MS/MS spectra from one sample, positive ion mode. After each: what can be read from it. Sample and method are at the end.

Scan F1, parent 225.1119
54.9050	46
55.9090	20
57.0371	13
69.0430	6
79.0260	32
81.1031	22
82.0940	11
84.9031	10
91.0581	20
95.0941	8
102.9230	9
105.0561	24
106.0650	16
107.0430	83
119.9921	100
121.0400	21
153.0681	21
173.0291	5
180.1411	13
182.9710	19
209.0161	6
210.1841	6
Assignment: Composition C12H17O4+; not identified further. This scan alone may not settle the call. Much of the strong signal is not assigned to this ion. Observed at 27.9 min.

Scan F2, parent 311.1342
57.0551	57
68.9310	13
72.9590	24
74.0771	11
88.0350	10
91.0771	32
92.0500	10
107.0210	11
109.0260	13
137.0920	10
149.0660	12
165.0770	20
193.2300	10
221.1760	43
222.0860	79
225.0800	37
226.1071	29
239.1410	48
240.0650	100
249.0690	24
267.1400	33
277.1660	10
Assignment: Likely siloxane background ion. This scan alone may not settle the call. Confidence 0.93. Observed at 27.9 min.

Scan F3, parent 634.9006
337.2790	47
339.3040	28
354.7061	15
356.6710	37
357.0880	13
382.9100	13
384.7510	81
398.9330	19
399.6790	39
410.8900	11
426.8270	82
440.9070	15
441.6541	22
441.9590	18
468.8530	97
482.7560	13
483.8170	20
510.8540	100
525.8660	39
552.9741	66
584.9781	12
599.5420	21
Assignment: Likely inorganic or metal-containing ion. Confidence 0.65. Observed at 27.9 min.

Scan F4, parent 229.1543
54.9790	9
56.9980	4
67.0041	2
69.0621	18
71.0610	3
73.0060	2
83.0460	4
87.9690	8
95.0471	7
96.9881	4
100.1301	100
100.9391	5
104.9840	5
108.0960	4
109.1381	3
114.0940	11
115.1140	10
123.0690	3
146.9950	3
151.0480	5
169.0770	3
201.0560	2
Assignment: Tentative composition C11H21N2O3+. This scan alone may not settle the call. Much of the strong signal is not assigned to this ion. Observed at 27.9 min.

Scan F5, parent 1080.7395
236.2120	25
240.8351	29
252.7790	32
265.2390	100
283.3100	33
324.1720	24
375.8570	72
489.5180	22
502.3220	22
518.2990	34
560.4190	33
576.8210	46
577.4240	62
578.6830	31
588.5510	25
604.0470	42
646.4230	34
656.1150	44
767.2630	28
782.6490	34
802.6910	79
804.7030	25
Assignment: Tentative composition C56H106NO18+. This scan alone may not settle the call. Much of the strong signal is not assigned to this ion. Observed at 27.9 min.

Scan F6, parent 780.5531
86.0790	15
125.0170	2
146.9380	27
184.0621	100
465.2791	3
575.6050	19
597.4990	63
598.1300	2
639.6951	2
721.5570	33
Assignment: Tentative composition C44H79NO8P+. Observed at 27.9 min.

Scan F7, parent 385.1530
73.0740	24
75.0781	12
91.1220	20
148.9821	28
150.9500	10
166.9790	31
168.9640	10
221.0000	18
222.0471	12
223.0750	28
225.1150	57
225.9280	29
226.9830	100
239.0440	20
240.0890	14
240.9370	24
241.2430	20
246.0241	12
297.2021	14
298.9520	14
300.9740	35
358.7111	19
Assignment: No annotation. Observed at 27.9 min.

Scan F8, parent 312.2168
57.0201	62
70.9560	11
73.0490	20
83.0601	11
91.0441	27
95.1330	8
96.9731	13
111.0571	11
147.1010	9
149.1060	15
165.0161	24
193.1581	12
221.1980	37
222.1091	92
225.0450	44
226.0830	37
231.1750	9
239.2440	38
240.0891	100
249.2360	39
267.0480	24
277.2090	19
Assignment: Unknown. Observed at 28.0 min.

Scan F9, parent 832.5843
146.9530	17
184.1181	60
341.2841	5	C24H37O+
489.2550	3
627.5931	9
649.5690	100
652.6671	3
773.5800	34	C47H82O6P+ (loss of CHNO2)
Assignment: Tentatively the lipid PC 40:7 (C48H82NO8P, [M+H]+). Confidence 0.52. Observed at 28.0 min.

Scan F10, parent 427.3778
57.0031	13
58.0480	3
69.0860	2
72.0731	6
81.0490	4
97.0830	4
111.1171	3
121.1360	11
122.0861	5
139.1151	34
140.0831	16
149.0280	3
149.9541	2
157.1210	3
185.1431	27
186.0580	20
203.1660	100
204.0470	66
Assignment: Composition C26H51O4+; not identified further. This scan alone may not settle the call. Much of the strong signal is not assigned to this ion. Observed at 28.0 min.

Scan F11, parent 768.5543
86.1060	6
146.9921	3
184.1091	100	C6H19NO3P+
341.3491	5
563.5870	5
585.6050	3
627.6071	12
709.6000	14
Assignment: Tentative composition C43H79NO8P+. Observed at 28.0 min.

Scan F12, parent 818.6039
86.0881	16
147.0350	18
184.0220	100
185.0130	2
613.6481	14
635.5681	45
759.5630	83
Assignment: Composition C48H85NO7P+; not identified further. This scan alone may not settle the call. Observed at 28.0 min.

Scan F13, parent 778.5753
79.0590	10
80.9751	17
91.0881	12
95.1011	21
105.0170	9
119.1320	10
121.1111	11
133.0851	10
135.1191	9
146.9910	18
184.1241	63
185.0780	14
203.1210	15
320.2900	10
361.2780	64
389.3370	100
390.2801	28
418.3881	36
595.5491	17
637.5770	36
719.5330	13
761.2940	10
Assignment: Tentative composition C45H81NO7P+. Observed at 28.0 min.

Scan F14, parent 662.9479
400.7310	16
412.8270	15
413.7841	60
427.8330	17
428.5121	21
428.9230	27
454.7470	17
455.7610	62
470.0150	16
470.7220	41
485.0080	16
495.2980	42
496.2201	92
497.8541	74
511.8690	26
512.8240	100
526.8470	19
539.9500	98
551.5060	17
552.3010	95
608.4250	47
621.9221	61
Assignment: Likely inorganic or metal-containing ion. Confidence 0.65. Observed at 28.0 min.

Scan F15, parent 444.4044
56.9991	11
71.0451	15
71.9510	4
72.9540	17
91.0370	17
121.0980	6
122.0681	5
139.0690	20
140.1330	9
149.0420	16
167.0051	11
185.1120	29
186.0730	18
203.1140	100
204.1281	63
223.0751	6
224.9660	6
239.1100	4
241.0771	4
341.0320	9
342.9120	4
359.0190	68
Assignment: Tentative composition C26H54NO4+. Much of the strong signal is not assigned to this ion. Observed at 28.0 min.

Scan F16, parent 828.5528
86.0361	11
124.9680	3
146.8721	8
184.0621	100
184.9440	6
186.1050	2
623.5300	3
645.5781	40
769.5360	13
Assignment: Tentative composition C48H79NO8P+. This scan alone may not settle the call. Observed at 28.0 min.

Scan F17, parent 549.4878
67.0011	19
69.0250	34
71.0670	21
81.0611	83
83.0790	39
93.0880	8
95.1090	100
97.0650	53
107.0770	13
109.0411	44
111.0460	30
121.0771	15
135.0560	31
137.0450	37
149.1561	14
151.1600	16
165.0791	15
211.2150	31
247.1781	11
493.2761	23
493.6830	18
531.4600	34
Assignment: Composition C35H65O4+; not identified further. This scan alone may not settle the call. Observed at 28.0 min.

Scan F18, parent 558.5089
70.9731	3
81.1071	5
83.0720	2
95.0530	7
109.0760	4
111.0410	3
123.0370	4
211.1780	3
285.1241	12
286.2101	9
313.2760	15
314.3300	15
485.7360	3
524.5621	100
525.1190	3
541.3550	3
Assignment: Tentative composition C33H68NO5+. Much of the strong signal is not assigned to this ion. Observed at 28.0 min.

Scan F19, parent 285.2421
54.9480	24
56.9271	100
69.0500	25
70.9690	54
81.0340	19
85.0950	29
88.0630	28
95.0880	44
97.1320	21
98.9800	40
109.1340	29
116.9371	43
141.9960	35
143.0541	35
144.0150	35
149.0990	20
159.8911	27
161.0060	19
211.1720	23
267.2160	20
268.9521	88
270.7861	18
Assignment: Composition C17H33O3+; not identified further. This scan alone may not settle the call. Much of the strong signal is not assigned to this ion. Observed at 28.0 min.

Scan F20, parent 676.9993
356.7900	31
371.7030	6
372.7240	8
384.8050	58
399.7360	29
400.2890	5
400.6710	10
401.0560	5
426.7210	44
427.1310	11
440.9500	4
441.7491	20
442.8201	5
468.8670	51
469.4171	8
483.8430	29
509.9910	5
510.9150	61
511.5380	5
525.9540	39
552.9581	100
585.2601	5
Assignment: Likely inorganic or metal-containing ion. Confidence 0.65. Observed at 28.0 min.

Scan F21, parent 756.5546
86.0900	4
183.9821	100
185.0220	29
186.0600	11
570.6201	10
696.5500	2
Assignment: Composition C42H79NO8P+; not identified further. This scan alone may not settle the call. Much of the strong signal is not assigned to this ion. Observed at 28.0 min.

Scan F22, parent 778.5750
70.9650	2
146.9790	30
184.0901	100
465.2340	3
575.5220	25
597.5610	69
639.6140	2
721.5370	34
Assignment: Tentative composition C45H81NO7P+. This scan alone may not settle the call. Observed at 28.0 min.

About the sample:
Organism: Homo sapiens
Mass spectrometer: Orbitrap Eclipse
Study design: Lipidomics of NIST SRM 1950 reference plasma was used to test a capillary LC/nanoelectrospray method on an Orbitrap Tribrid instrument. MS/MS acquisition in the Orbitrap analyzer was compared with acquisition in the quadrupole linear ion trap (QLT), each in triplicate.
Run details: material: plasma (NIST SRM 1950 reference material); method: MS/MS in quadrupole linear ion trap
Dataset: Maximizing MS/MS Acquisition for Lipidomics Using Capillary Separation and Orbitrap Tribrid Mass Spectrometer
Keywords: lipidomics, nanoLC, tribrid instrument
